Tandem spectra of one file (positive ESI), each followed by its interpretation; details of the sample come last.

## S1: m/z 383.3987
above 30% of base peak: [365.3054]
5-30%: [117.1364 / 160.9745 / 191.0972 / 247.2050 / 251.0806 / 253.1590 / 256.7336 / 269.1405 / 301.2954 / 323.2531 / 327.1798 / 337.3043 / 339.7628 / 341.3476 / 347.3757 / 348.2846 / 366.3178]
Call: Best ion formula, uncertain: C24H51N2O+. A better scan would help confirm this. Much of the strong signal is not assigned to this ion. Retention 37.8 min.

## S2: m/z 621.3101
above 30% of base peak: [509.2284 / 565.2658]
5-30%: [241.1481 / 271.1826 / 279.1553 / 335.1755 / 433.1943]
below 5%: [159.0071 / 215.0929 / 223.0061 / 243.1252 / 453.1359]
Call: Composition C33H51O7P2+; not identified further. A better scan would help confirm this. Retention 37.9 min.

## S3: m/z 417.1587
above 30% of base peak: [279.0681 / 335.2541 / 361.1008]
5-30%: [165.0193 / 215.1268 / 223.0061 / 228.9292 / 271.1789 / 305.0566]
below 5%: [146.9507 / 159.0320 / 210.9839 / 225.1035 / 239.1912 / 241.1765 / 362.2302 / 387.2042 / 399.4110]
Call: Best ion formula, uncertain: C19H31O6P2+. A better scan would help confirm this. Much of the strong signal is not assigned to this ion. Retention 37.9 min.

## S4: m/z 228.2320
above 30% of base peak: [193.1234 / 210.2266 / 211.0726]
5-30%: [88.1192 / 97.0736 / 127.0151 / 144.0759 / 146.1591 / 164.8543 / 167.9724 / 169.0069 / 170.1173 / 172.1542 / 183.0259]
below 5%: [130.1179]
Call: Best ion formula, uncertain: C14H30NO+. A better scan would help confirm this. Much of the strong signal is not assigned to this ion. Retention 38.0 min.

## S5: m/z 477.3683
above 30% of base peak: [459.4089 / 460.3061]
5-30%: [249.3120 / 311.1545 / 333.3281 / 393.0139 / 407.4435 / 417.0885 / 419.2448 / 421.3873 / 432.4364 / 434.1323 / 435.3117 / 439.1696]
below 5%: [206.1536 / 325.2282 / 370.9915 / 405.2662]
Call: Best ion formula, uncertain: C28H49N2O4+. A better scan would help confirm this. Much of the strong signal is not assigned to this ion. Retention 38.0 min.

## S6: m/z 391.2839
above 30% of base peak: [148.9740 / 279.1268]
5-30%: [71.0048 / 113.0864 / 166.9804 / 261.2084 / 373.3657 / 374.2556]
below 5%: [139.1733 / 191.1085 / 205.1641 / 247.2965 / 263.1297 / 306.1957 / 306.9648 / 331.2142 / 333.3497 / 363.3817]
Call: Best ion formula, uncertain: C24H39O4+. A better scan would help confirm this. Much of the strong signal is not assigned to this ion. Retention 38.1 min.

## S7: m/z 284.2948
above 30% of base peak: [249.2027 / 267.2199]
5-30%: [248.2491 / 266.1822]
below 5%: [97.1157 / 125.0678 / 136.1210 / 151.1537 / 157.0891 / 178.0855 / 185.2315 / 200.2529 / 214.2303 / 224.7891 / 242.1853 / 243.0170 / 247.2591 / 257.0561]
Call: Best ion formula, uncertain: C18H38NO+. Much of the strong signal is not assigned to this ion. Retention 38.2 min.

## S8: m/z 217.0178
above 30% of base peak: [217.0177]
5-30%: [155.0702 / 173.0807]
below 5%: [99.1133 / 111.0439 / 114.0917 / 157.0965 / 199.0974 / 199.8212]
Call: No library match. No confident formula. By mass alone: 111.0439 C6H7O2+. Retention 38.2 min.

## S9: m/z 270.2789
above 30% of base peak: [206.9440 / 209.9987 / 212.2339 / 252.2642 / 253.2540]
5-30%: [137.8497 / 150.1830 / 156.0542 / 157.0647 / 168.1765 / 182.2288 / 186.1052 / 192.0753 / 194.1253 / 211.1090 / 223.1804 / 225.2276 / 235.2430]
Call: Best ion formula, uncertain: C17H36NO+. Much of the strong signal is not assigned to this ion. Retention 38.3 min.

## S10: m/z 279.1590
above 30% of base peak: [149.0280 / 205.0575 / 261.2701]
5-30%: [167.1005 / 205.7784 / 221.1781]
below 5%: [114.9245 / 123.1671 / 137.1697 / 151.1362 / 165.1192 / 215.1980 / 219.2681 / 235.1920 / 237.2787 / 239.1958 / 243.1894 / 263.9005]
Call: Composition C16H23O4+; not identified further. A better scan would help confirm this. Much of the strong signal is not assigned to this ion. Retention 38.4 min.

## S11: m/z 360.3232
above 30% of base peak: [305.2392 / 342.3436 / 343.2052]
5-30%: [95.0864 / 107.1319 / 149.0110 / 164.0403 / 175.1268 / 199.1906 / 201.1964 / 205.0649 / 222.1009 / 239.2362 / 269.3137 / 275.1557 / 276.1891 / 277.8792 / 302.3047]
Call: Composition C22H43NNaO+; not identified further. Another ion of the same compound would help confirm this. Much of the strong signal is not assigned to this ion. Retention 38.5 min.

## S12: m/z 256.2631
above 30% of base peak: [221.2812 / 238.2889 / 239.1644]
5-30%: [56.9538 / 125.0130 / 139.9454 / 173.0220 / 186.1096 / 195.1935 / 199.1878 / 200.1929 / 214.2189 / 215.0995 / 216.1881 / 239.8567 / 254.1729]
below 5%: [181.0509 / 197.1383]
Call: Best ion formula, uncertain: C16H34NO+. May be an in-source fragment. Much of the strong signal is not assigned to this ion. Retention 38.6 min.

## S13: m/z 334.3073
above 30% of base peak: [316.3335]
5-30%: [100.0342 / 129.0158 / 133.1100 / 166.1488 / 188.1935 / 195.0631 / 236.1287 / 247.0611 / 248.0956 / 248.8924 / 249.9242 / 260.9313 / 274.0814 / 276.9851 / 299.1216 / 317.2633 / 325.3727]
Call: Best ion formula, uncertain: C20H41NNaO+. Another ion of the same compound would help confirm this. Much of the strong signal is not assigned to this ion. Retention 38.6 min.

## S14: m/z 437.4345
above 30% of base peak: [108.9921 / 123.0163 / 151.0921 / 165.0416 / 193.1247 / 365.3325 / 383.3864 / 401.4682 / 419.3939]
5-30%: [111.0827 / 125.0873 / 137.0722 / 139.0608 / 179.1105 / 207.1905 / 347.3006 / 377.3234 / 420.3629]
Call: Composition C29H57O2+; not identified further. A better scan would help confirm this. Much of the strong signal is not assigned to this ion. Retention 38.7 min.

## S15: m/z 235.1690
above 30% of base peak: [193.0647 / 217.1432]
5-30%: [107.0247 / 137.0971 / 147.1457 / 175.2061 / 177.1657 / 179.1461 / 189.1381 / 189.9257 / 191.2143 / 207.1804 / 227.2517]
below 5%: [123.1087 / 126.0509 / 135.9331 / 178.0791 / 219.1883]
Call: Best ion formula, uncertain: C15H23O2+. A better scan would help confirm this. Much of the strong signal is not assigned to this ion. Retention 38.7 min.

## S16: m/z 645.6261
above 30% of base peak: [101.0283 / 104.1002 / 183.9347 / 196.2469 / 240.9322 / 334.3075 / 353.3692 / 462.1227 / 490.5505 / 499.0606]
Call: Best ion formula, uncertain: C40H82N2NaO2+. Another ion of the same compound would help confirm this. Retention 38.8 min.

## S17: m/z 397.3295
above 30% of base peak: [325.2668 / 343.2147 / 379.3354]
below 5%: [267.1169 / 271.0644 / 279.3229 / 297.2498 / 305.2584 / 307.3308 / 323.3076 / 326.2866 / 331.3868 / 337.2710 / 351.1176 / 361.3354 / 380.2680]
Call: Composition C24H45O4+; not identified further. A better scan would help confirm this. Much of the strong signal is not assigned to this ion. Retention 38.9 min.

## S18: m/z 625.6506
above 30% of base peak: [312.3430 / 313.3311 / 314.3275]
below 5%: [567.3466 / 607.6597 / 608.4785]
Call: Best ion formula, uncertain: C40H83N2O2+. The selected precursor is its M+2 isotope peak. Retention 38.9 min.

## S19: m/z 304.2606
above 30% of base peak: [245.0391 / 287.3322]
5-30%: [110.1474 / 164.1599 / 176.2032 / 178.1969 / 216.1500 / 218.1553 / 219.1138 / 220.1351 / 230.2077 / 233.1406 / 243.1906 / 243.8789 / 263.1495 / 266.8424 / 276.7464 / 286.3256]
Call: Best ion formula, uncertain: C18H35NNaO+. Another ion of the same compound would help confirm this. Much of the strong signal is not assigned to this ion. Retention 39.0 min.

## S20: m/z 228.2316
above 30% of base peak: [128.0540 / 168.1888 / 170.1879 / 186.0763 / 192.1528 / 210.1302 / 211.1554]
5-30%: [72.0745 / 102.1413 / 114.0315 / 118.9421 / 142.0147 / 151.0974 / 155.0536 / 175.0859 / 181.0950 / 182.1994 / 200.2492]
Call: Best ion formula, uncertain: C14H30NO+. A better scan would help confirm this. Much of the strong signal is not assigned to this ion. Retention 39.1 min.

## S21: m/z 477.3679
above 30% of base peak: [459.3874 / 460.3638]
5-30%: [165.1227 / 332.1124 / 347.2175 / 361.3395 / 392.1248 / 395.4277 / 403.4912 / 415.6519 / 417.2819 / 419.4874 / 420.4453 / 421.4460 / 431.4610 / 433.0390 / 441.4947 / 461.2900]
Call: Best ion formula, uncertain: C28H49N2O4+. A better scan would help confirm this. Much of the strong signal is not assigned to this ion. Retention 39.1 min.

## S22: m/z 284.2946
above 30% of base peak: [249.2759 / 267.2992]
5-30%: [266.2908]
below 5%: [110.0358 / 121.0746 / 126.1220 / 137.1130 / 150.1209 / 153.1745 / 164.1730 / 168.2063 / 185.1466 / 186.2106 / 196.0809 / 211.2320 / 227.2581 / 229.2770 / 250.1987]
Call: Best ion formula, uncertain: C18H38NO+. Much of the strong signal is not assigned to this ion. Retention 39.2 min.

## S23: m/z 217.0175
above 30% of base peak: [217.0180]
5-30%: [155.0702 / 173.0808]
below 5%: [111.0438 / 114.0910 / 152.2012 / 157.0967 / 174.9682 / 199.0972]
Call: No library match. No confident formula. By mass alone: 111.0438 C6H7O2+. Retention 39.2 min.

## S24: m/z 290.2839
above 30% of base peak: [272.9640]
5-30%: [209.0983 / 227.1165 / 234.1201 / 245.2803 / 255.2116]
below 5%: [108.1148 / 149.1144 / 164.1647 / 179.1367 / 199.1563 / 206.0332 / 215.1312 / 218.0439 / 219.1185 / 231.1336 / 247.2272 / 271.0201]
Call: Best ion formula, uncertain: C20H36N+. A better scan would help confirm this. Much of the strong signal is not assigned to this ion. Retention 39.3 min.

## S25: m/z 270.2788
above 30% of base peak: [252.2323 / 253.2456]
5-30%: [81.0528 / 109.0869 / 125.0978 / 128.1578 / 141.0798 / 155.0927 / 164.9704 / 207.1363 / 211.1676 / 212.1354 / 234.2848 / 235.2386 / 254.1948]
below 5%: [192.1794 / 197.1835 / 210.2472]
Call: Best ion formula, uncertain: C17H36NO+. A better scan would help confirm this. Much of the strong signal is not assigned to this ion. Retention 39.4 min.

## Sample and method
Species: Homo sapiens
Acquired on: LTQ Orbitrap Velos
Study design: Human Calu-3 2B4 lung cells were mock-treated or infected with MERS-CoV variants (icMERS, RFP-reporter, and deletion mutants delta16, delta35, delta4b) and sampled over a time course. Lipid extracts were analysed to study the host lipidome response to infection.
Material: Calu-3 2B4 cells
Method: lipidomics, positive mode
Treatment: MERS-CoV expressing RFP infection
Time: 12 hours
Data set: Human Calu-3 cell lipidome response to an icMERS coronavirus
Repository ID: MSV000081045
